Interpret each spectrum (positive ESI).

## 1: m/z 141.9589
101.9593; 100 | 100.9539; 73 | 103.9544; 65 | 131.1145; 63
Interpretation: Reads as inorganic or metal-containing ion. This scan alone may not settle the call. The spectrum may be mixed. It comes off at 13.7 min. Collision energy 15.

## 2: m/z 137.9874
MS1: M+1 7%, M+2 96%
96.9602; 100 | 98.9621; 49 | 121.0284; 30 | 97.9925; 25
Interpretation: Reads as inorganic or metal-containing ion. This scan alone may not settle the call. It comes off at 13.7 min. Collision energy 15.

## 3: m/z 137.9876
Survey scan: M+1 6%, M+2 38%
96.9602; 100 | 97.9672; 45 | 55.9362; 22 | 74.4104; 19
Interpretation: Reads as inorganic or metal-containing ion. It comes off at 13.9 min. Collision energy 15.

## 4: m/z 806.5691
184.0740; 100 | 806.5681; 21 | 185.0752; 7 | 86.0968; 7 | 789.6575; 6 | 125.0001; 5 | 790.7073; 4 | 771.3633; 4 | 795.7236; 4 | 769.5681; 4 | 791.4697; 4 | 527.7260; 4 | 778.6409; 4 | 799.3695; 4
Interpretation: C46H81NO8P+; most likely C46H80NO8P as [M+H]+. No structure assigned. The spectrum may be mixed. It comes off at 13.1 min. Collision energy 15.
Peak formulas, by exact mass: m/z 86.0968 C5H12N+; m/z 125.0001 C2H6O4P+; m/z 184.0740 C5H15NO4P+; m/z 806.5681 C46H81NO8P+ (precursor)

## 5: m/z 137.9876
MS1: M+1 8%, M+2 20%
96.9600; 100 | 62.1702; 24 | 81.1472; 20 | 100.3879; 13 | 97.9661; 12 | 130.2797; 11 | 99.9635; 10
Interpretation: Reads as inorganic or metal-containing ion. This scan alone may not settle the call. It comes off at 14.0 min. Collision energy 15.

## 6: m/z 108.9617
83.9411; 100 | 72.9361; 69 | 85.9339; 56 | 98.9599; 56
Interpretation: Reads as inorganic or metal-containing ion. This scan alone may not settle the call. The spectrum may be mixed. It comes off at 13.6 min. Collision energy 15.

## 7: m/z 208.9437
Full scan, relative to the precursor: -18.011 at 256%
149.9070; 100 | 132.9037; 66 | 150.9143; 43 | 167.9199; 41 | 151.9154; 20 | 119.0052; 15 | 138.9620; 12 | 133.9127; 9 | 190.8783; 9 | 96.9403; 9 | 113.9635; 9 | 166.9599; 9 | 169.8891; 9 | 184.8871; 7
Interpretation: Reads as inorganic or metal-containing ion. It comes off at 13.9 min. Collision energy 15.

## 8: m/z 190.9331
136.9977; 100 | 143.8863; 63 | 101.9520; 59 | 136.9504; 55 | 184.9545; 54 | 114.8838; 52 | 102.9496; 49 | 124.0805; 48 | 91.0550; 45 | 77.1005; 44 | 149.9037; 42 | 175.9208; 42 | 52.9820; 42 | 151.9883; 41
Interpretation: Reads as inorganic or metal-containing ion. This scan alone may not settle the call. It comes off at 13.9 min. Collision energy 15.

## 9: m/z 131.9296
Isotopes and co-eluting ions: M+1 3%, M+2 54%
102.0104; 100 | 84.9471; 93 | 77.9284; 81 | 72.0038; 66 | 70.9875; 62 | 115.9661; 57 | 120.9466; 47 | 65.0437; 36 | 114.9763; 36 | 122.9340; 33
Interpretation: Reads as inorganic or metal-containing ion. This scan alone may not settle the call. It comes off at 13.8 min. Collision energy 15.

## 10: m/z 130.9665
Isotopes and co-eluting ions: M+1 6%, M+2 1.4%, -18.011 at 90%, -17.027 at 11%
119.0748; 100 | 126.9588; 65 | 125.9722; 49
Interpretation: Reads as inorganic or metal-containing ion. This scan alone may not settle the call. It comes off at 13.9 min. Collision energy 15.

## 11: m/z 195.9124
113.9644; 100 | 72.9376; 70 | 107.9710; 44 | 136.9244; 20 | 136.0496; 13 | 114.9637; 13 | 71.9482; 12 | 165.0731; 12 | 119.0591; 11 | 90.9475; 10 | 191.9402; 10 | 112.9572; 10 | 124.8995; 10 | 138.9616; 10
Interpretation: Reads as inorganic or metal-containing ion. This scan alone may not settle the call. It comes off at 13.8 min. Collision energy 15.

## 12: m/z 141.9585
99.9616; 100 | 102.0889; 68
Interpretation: Reads as inorganic or metal-containing ion. This scan alone may not settle the call. It comes off at 13.9 min. Collision energy 15.

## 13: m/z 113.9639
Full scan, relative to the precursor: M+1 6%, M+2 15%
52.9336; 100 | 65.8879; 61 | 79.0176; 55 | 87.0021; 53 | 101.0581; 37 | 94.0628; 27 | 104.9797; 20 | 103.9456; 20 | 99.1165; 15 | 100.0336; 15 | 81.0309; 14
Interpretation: No confident formula. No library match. It comes off at 13.6 min. Collision energy 15.

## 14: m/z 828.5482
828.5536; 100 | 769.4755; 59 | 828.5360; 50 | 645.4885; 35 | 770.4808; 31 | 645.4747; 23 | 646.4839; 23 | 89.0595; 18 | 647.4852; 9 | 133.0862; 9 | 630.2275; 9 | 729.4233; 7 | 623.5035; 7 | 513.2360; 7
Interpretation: A weak lead: PC O-38:7;O, C46H80NO8P, [M+Na]+. The spectrum may be mixed. It comes off at 13.5 min. Collision energy 15.
Peak formulas, by exact mass: m/z 513.2360 C27H39NaO6P+; m/z 769.4755 C43H71NaO8P+ loss of C3H9N; m/z 828.5536 C46H80NNaO8P+ (precursor)

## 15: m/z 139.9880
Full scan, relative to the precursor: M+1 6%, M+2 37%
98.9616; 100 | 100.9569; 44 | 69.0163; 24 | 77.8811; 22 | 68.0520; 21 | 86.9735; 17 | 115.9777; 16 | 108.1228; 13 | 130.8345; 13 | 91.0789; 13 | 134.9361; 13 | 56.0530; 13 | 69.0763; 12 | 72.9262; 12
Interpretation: Reads as inorganic or metal-containing ion. This scan alone may not settle the call. It comes off at 13.5 min. Collision energy 15.

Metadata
MS platform: Waters SYNAPT G2-S
